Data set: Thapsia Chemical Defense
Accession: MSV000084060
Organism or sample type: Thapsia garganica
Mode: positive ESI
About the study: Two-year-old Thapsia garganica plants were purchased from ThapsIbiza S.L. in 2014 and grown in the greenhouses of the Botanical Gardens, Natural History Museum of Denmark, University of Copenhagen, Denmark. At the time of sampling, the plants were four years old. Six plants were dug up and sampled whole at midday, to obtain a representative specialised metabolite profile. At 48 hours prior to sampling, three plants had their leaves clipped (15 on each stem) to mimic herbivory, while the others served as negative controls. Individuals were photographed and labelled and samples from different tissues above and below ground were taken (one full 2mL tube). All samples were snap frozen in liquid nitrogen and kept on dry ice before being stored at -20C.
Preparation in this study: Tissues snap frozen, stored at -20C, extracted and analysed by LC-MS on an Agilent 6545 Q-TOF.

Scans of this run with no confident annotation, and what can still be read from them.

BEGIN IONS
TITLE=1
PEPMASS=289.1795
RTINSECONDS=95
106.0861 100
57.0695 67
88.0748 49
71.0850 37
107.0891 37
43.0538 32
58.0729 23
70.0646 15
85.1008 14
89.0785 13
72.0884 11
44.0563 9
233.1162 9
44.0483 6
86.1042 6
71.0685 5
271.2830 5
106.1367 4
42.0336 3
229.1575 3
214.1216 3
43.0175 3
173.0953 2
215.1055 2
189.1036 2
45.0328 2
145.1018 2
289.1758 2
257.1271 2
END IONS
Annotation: Low-mass fragments fit 88.0748 C4H10NO+, 85.1008 C6H13+, 71.0850 C5H11+, 70.0646 C4H8N+, 57.0695 C4H9+, 44.0483 C2H6N+, 43.0538 C3H7+. Commonly read as 70.0646 (proline immonium), though other structures fit. No formula scored well. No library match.

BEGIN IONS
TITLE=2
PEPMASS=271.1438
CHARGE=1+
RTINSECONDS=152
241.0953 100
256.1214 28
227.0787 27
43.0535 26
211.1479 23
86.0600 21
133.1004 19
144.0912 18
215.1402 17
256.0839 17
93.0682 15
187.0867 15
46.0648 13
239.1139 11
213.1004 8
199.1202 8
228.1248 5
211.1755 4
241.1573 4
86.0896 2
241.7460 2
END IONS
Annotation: Ion formula probably C16H19N2O2+.
Peaks:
256.1214: C15H16N2O2+•
241.0953: C14H13N2O2+ (C2H6 lost)
213.1004: C13H13N2O+ (C3H6O lost)
187.0867: C11H11N2O+ (C5H8O lost)
133.1004: C10H13+ (C6H6N2O2 lost)
86.0600: C4H8NO+ (C12H11NO lost)
46.0648: C2H8N+
43.0535: C3H7+

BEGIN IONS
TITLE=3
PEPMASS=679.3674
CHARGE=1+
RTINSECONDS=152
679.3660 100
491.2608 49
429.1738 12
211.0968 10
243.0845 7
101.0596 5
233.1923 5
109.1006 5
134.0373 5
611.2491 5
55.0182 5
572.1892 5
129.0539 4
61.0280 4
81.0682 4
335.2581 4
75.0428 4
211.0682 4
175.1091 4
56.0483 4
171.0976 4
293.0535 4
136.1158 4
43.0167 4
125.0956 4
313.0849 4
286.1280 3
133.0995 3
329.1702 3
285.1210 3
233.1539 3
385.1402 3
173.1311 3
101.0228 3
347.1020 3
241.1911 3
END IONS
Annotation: Low-mass fragments fit 109.1006 C8H13+, 101.0228 C4H5O3+, 75.0428 C3H7O2+, 61.0280 C2H5O2+, 56.0483 C3H6N+, 55.0182 C3H3O+, 43.0167 C2H3O+. No formula scored well. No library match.
